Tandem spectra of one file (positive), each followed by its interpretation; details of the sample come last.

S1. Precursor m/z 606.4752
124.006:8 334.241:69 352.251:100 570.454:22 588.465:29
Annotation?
Tentative composition C33H68NO6S+. RT = 12.7 min.
Annotated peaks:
- 588.465 C33H66NO5S+
- 570.454 C33H64NO4S+
- 352.251 C17H38NO4S+
- 334.241 C17H36NO3S+
- 124.006 C2H6NO3S+

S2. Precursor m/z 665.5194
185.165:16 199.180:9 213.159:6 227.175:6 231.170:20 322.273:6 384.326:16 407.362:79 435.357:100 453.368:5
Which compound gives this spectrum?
Likely formula C37H68N4O6 ([M+H]+, ion C37H69N4O6+). RT = 12.4 min.
Annotated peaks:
- 453.368 C26H49N2O4+
- 435.357 C26H47N2O3+
- 407.362 C25H47N2O2+
- 384.326 C26H42NO+
- 322.273 C20H36NO2+
- 231.170 C11H23N2O3+
- 227.175 C12H23N2O2+
- 213.159 C11H21N2O2+
- 199.180 C11H23N2O+
- 185.165 C10H21N2O+

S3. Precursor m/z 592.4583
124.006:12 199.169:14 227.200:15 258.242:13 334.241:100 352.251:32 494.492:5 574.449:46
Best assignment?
[M+H]+ of C32H65NO6S; a weak lead is CC(C)CCCCCCCCCCCC(O)C(CS(=O)(=O)O)NC(=O)C(O)CCCCCCCCCCC(C)C or something close to it. Class: Fatty Acyls. RT = 12.9 min.
Annotated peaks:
- 574.449 C32H64NO5S+
- 494.492 C32H64NO2+
- 352.251 C17H38NO4S+
- 334.241 C17H36NO3S+
- 258.242 C15H32NO2+
- 227.200 C14H27O2+
- 199.169 C12H23O2+
- 124.006 C2H6NO3S+
Structure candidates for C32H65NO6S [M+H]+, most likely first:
- CC(C)CCCCCCCCCCCC(O)C(CS(=O)(=O)O)NC(=O)C(O)CCCCCCCCCCC(C)C 40%
- CCCCCCCCCCCCCCC(O)C(CS(=O)(=O)O)NC(=O)C(O)CCCCCCCCCCCCC 10%
- other 50%

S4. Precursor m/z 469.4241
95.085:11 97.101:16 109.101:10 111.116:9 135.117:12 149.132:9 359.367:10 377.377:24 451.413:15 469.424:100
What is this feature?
Tentatively the lipid MG 26:1 (C29H56O4, [M+H]+). RT = 12.6 min.
Annotated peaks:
- 469.424 C29H57O4+ (precursor)
- 451.413 C29H55O3+
- 377.377 C26H49O+
- 359.367 C26H47+
- 149.132 C11H17+
- 135.117 C10H15+
- 111.116 C8H15+
- 109.101 C8H13+
- 97.101 C7H13+
- 95.085 C7H11+

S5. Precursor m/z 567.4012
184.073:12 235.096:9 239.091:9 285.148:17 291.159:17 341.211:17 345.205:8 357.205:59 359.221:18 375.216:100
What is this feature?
Likely formula C36H54O5 ([M+H]+, ion C36H55O5+). Class: Prenol lipids. RT = 12.4 min.
Annotated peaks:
- 375.216 C22H31O5+
- 359.221 C22H31O4+
- 357.205 C22H29O4+
- 345.205 C21H29O4+
- 341.211 C22H29O3+
- 291.159 C17H23O4+
- 285.148 C18H21O3+
- 239.091 C12H15O5+
- 235.096 C13H15O4+
- 184.073 C9H12O4+•
Structure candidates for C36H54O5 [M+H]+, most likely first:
- CCC(C)C(=O)C12C(=O)C3(CC=C(C)CCC=C(C)C)CC(CC(C(C)(C)O)C(CC=C(C)C)(C3=O)C1=O)C2(C)C 6%
- CCC(C)C(=O)C1C(=O)C2(CC=C(C)C)OC(=O)C(CC=C(C)CCC=C(C)C)(CC(CC=C(C)C)C1(C)C)C2=O 4%
- other 90%

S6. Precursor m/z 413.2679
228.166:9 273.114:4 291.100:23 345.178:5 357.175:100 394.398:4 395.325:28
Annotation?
Tentative composition C26H37O4+. This scan alone may not settle the call. Some main peaks are unassigned, so the spectrum may be mixed. RT = 12.8 min

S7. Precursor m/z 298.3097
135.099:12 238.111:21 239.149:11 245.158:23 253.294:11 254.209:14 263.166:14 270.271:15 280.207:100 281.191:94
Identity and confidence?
Tentative composition C19H40NO+. Some main peaks are unassigned, so the spectrum may be mixed. RT = 12.6 min

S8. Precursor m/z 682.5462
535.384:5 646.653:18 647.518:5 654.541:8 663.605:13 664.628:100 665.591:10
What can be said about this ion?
Reads as inorganic or metal-containing ion. RT = 13.1 min

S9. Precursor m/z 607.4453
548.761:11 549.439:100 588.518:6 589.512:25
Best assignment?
Candidate ion formulas, none certain: C38H59N2O4+ (score 0.12, explains 51%). RT = 12.8 min

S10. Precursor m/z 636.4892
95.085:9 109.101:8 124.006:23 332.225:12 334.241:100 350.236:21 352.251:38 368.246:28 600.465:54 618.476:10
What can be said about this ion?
Low-mass fragments fit 109.101 C8H13+, 95.085 C7H11+. RT = 12.9 min

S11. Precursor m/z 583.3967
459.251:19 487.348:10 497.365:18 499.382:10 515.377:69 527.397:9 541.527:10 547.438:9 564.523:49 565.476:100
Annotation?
Ion formula C36H55O6+; adduct and structure open. This scan alone may not settle the call. Some main peaks are unassigned, so the spectrum may be mixed. RT = 13.2 min

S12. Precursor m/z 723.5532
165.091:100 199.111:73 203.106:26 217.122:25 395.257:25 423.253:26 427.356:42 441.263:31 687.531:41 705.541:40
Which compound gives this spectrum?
Likely formula C46H74O6 ([M+H]+, ion C46H75O6+). RT = 12.9 min.
Annotated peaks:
- 705.541 C46H73O5+
- 687.531 C46H71O4+
- 441.263 C27H37O5+
- 427.356 C29H47O2+
- 423.253 C27H35O4+
- 395.257 C26H35O3+
- 217.122 C14H17O2+
- 203.106 C13H15O2+
- 199.111 C14H15O+
- 165.091 C10H13O2+

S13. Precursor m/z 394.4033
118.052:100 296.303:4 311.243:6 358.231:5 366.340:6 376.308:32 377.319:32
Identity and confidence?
Tentative composition C26H52NO+. This scan alone may not settle the call. Some main peaks are unassigned, so the spectrum may be mixed. RT = 12.5 min

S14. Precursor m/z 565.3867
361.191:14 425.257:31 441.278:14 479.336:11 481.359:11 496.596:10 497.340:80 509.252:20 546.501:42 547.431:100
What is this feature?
Tentative composition C36H53O5+. Some main peaks are unassigned, so the spectrum may be mixed. RT = 13.2 min

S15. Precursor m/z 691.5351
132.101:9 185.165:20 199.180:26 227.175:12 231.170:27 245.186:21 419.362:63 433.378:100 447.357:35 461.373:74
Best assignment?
Reads as inorganic or metal-containing ion. This scan alone may not settle the call. RT = 12.7 min

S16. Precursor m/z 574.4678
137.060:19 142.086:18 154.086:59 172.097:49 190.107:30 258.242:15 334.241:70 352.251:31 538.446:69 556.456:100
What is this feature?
Tentative composition C32H64NO7+. RT = 12.9 min.
Annotated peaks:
- 556.456 C32H62NO6+
- 538.446 C32H60NO5+
- 258.242 C15H32NO2+
- 190.107 C8H16NO4+
- 172.097 C8H14NO3+
- 154.086 C8H12NO2+
- 142.086 C7H12NO2+
- 137.060 C8H9O2+

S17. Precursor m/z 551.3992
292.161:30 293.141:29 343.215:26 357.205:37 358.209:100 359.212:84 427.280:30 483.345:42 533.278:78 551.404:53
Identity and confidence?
Tentative composition C36H53O4+. What was isolated is the M+2 isotope of that ion. RT = 13.0 min

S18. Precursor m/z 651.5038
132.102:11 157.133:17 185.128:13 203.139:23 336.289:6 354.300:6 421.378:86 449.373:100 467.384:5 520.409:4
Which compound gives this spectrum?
Candidate ion formulas, none certain: C36H67N4O6+ (score 0.15, explains 98%). Low-mass fragments fit 157.133 C8H17N2O+, 132.102 C6H14NO2+. RT = 12.9 min

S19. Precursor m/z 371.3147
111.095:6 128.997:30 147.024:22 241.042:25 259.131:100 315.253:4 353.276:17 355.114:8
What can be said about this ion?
Ion formula C22H43O4+; adduct and structure open. This scan alone may not settle the call. Some main peaks are unassigned, so the spectrum may be mixed. RT = 12.3 min

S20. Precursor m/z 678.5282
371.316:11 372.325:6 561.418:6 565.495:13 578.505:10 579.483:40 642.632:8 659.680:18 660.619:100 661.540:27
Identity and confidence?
Reads as inorganic or metal-containing ion. RT = 12.2 min

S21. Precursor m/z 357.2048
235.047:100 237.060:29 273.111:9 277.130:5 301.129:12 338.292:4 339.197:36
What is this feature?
Ion formula C22H29O4+; adduct and structure open. This scan alone may not settle the call. Some main peaks are unassigned, so the spectrum may be mixed. RT = 12.7 min

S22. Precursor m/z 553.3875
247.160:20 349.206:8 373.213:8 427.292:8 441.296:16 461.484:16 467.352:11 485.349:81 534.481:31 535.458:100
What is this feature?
Ion formula C35H53O5+; adduct and structure open. This scan alone may not settle the call. Some main peaks are unassigned, so the spectrum may be mixed. RT = 13.2 min

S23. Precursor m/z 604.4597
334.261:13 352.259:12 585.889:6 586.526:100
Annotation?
Ion formula C33H66NO6S+; adduct and structure open. This scan alone may not settle the call. Some main peaks are unassigned, so the spectrum may be mixed. RT = 13.0 min

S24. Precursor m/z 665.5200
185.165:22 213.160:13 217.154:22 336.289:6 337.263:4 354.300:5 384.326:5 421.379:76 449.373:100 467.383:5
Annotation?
Tentative composition C37H69N4O6+. RT = 13.0 min.
Annotated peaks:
- 467.383 C27H51N2O4+
- 449.373 C27H49N2O3+
- 421.379 C26H49N2O2+
- 384.326 C26H42NO+
- 354.300 C21H40NO3+
- 337.263 C23H33N2+
- 336.289 C21H38NO2+
- 217.154 C10H21N2O3+
- 213.160 C11H21N2O2+
- 185.165 C10H21N2O+

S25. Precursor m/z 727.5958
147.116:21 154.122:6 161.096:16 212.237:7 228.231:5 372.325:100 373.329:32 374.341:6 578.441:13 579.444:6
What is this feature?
Low-mass fragments fit 154.122 C9H16NO+, 147.116 C11H15+. RT = 12.9 min

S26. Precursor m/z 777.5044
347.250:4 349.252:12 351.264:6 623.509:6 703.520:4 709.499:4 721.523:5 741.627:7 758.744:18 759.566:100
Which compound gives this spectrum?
Tentative composition C44H74O9P+. Some main peaks are unassigned, so the spectrum may be mixed. RT = 12.4 min

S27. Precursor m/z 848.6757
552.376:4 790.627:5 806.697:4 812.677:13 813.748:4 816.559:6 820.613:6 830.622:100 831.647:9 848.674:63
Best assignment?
Tentative composition C54H90NO6+. This scan alone may not settle the call. Some main peaks are unassigned, so the spectrum may be mixed. RT = 13.1 min

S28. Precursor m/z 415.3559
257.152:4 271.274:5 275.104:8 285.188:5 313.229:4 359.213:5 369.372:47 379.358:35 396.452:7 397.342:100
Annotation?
Tentative composition C28H47O2+. RT = 13.2 min

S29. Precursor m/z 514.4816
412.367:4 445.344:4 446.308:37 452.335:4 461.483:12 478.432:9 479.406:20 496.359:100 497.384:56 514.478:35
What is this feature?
Tentative composition C31H64NO4+. This scan alone may not settle the call. Some main peaks are unassigned, so the spectrum may be mixed. RT = 13.2 min

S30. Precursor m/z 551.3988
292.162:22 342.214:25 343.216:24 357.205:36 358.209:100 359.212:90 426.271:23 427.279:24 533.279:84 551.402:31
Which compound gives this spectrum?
Tentative composition C36H53O4+. What was isolated is the M+2 isotope of that ion. RT = 12.4 min

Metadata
Source given for the study: soil microbial community
Acquired on: LTQ Orbitrap Velos Pro
Material: arid grassland soil
Method: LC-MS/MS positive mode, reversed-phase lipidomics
Time: 0 min after wet-up
Treatment: dry soil, no rewetting
Project: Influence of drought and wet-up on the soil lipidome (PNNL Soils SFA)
Tags: soil lipidomics, drought, wet-up
